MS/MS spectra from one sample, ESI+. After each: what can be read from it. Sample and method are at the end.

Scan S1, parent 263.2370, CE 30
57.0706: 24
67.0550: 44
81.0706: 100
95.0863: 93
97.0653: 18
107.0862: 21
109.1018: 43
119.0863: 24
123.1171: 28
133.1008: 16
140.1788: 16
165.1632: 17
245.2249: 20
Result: Small ions: 123.1171 C9H15+, 119.0863 C9H11+, 109.1018 C8H13+, 107.0862 C8H11+, 95.0863 C7H11+, 81.0706 C6H9+, 67.0550 C5H7+, 57.0706 C4H9+. tR 947 s.

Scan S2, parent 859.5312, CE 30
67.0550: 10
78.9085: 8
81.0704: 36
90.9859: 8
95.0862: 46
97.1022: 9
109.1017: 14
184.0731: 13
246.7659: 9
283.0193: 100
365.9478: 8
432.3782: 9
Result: Small ions: 109.1017 C8H13+, 97.1022 C7H13+, 95.0862 C7H11+, 81.0704 C6H9+, 67.0550 C5H7+. tR 949 s.

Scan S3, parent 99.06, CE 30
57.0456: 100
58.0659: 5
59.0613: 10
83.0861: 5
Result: No confident match or formula. tR 950 s.

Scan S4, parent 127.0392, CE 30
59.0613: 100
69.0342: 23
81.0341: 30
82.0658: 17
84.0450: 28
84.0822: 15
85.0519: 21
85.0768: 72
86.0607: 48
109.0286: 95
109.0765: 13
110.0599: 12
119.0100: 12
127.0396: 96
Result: Small ions: 81.0341 C5H5O+, 69.0342 C4H5O+. The spectrum may be mixed. tR 950 s.

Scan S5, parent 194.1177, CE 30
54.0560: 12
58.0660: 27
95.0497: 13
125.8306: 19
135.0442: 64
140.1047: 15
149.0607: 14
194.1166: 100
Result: Small ions: 58.0660 C3H8N+. tR 950 s.

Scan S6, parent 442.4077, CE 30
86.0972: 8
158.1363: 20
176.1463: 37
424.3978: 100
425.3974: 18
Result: Small ions: 86.0972 C5H12N+. tR 951 s.

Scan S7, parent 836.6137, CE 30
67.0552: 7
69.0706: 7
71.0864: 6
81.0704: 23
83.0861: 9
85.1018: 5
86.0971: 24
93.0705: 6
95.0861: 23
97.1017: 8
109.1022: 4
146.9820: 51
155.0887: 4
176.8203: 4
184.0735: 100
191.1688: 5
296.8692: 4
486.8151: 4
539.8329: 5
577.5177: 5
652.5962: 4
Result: Small ions: 97.1017 C7H13+, 95.0861 C7H11+, 93.0705 C7H9+, 86.0971 C5H12N+, 85.1018 C6H13+, 83.0861 C6H11+, 81.0704 C6H9+, 71.0864 C5H11+, 69.0706 C5H9+, 67.0552 C5H7+. tR 951 s.

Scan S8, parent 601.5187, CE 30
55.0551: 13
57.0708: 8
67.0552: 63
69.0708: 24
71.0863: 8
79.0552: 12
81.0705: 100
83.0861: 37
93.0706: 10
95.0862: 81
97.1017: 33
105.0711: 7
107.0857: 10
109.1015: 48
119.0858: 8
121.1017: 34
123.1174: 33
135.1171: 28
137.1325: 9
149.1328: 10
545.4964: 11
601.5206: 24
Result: Small ions: 149.1328 C11H17+, 137.1325 C10H17+, 135.1171 C10H15+, 123.1174 C9H15+, 121.1017 C9H13+, 119.0858 C9H11+, 109.1015 C8H13+, 107.0857 C8H11+, 105.0711 C8H9+, 97.1017 C7H13+, 95.0862 C7H11+, 93.0706 C7H9+, 83.0861 C6H11+, 81.0705 C6H9+, 79.0552 C6H7+, 71.0863 C5H11+, 69.0708 C5H9+, 67.0552 C5H7+, 57.0708 C4H9+, 55.0551 C4H7+. tR 951 s.

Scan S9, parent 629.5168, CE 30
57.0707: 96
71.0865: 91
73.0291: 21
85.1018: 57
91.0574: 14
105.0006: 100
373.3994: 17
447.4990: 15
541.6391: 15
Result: Small ions: 85.1018 C6H13+, 73.0291 C3H5O2+, 71.0865 C5H11+, 57.0707 C4H9+. tR 953 s.

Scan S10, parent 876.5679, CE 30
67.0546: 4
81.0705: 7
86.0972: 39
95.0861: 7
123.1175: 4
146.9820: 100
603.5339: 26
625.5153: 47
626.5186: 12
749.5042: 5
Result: Small ions: 95.0861 C7H11+, 86.0972 C5H12N+, 81.0705 C6H9+. Commonly read as 86.0972 (leucine or isoleucine immonium), though other structures fit. tR 953 s.

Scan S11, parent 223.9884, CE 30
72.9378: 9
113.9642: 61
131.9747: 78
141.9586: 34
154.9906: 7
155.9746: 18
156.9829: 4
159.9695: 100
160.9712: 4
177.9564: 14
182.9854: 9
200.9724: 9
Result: Likely inorganic or metal-containing ion. Estimated probability 0.80. The spectrum may be mixed. tR 954 s.

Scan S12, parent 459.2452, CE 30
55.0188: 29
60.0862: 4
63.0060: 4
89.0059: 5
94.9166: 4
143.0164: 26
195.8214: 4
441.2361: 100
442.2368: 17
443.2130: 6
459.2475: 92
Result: Small ions: 55.0188 C3H3O+. tR 954 s.

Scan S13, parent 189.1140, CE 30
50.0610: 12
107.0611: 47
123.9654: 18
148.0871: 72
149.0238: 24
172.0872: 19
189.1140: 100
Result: Small ions: 172.0872 C10H10N3+, 148.0871 C8H10N3+, 107.0611 C6H7N2+. tR 955 s.

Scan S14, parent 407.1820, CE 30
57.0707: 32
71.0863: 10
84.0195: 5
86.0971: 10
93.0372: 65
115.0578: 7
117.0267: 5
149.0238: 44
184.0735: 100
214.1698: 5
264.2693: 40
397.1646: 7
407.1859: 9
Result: Small ions: 86.0971 C5H12N+, 71.0863 C5H11+, 57.0707 C4H9+. tR 956 s.

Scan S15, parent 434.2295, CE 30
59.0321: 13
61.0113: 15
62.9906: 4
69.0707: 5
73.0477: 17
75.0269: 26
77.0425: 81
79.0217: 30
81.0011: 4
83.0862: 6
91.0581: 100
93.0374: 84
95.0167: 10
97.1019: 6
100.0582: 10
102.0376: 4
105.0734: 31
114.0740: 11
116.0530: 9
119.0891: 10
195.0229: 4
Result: Small ions: 97.1019 C7H13+, 83.0862 C6H11+, 69.0707 C5H9+. tR 957 s.

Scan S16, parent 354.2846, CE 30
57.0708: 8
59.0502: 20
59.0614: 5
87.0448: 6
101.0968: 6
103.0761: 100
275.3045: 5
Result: Small ions: 103.0761 C5H11O2+, 101.0968 C6H13O+, 87.0448 C4H7O2+, 59.0502 C3H7O+, 57.0708 C4H9+. tR 957 s.

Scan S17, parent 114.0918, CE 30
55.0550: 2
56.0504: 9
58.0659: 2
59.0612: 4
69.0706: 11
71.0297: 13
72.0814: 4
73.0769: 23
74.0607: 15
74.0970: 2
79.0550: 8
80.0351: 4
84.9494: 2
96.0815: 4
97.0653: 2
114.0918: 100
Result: Small ions: 96.0815 C6H10N+, 74.0970 C4H12N+, 74.0607 C3H8NO+, 73.0769 C3H9N2+, 72.0814 C4H10N+, 69.0706 C5H9+, 59.0612 C2H7N2+, 58.0659 C3H8N+, 56.0504 C3H6N+, 55.0550 C4H7+. tR 959 s.

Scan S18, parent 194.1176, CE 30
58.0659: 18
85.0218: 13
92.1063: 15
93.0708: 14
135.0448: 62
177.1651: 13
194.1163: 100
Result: Small ions: 93.0708 C7H9+, 58.0659 C3H8N+. tR 961 s.

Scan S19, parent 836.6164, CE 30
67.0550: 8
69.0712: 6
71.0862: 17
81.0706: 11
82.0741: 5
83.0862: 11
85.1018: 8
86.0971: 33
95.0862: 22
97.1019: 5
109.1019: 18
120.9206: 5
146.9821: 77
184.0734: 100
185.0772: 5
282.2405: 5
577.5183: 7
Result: Small ions: 109.1019 C8H13+, 95.0862 C7H11+, 86.0971 C5H12N+, 85.1018 C6H13+, 83.0862 C6H11+, 81.0706 C6H9+, 71.0862 C5H11+, 69.0712 C5H9+, 67.0550 C5H7+. tR 962 s.

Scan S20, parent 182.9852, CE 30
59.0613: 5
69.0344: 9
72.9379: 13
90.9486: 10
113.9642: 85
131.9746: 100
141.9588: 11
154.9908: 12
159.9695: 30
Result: Likely inorganic or metal-containing ion. Estimated probability 0.80. tR 964 s.

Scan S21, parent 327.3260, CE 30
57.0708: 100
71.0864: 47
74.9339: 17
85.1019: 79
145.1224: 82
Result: Small ions: 85.1019 C6H13+, 71.0864 C5H11+, 57.0708 C4H9+. tR 964 s.

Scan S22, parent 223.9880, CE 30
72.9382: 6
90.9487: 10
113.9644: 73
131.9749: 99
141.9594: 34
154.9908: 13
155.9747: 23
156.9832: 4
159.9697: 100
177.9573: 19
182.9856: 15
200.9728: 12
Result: Likely inorganic or metal-containing ion. Estimated probability 0.80. The spectrum may be mixed. tR 965 s.

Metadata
Organism or sample type: Zea mays
MS platform: Thermo Q Exactive Orbitrap
Material: Maize kernel
Treatment: control temperature (normal day / normal night)
Method: positive mode
Time: 16 days after pollination
Sample: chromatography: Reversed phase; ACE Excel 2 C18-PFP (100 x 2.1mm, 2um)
Data set: 2014 Biotron Experiment Metabolites
